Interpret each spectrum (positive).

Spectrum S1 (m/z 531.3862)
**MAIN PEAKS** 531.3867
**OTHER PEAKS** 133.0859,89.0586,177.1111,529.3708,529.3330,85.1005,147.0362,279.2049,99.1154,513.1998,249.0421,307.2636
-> Tentatively CCCCCCCCCCCCCOCCOCCOCCOCCOCCOCCOCCO or a related isomer (C27H56O8, [M+Na]+). Elutes at 406 s.
Possible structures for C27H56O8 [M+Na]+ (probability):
- CCCCCCCCCCCCCOCCOCCOCCOCCOCCOCCOCCO (0.35)
- CC(C)CCCCCCCCCCOCCOCCOCCOCCOCCOCCOCCO (0.04)
- something else (0.61)

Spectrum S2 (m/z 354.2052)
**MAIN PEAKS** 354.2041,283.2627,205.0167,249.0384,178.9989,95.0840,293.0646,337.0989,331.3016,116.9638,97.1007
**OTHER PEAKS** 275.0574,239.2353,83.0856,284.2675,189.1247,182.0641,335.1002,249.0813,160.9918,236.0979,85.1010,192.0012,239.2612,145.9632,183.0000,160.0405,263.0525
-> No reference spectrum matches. No confident formula. Fragments with one fitting formula: 97.1007 C7H13+, 85.1010 C6H13+, 83.0856 C6H11+. Elutes at 442 s.

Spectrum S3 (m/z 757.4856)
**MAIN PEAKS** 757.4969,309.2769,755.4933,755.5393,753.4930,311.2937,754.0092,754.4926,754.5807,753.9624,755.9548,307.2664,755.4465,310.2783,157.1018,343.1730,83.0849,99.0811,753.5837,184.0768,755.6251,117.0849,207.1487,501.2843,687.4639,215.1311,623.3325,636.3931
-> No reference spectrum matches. No confident formula. Fragments with one fitting formula: 83.0849 C6H11+. Elutes at 524 s.

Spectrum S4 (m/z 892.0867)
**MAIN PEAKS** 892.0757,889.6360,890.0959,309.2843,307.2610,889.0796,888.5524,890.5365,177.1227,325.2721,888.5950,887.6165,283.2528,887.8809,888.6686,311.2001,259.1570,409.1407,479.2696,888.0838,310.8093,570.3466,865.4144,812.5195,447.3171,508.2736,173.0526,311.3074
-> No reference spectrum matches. No confident formula. Elutes at 524 s.

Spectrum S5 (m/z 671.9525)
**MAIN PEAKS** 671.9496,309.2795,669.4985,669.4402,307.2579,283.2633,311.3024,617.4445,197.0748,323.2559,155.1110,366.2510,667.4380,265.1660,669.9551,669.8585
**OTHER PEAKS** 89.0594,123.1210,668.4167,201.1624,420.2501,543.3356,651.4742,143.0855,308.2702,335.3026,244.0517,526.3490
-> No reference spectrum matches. No confident formula. Fragments with one fitting formula: 143.0855 C11H11+, 89.0594 C4H9O2+. Elutes at 537 s.

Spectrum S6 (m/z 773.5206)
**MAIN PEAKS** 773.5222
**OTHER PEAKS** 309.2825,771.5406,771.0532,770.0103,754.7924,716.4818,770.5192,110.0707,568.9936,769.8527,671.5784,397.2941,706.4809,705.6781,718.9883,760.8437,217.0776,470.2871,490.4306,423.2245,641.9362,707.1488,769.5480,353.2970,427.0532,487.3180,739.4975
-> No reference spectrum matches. No confident formula. Fragments with one fitting formula: 110.0707 C5H8N3+. Elutes at 601 s.

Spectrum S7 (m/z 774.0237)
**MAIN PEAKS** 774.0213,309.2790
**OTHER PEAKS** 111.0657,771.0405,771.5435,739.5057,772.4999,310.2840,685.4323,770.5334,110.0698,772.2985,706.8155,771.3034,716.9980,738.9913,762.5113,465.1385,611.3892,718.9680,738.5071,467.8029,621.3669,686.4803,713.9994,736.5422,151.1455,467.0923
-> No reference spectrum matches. No confident formula. Losses from the precursor: C2H4O2 to 713.9994. Fragments with one fitting formula: 111.0657 C4H7N4+. Elutes at 603 s.
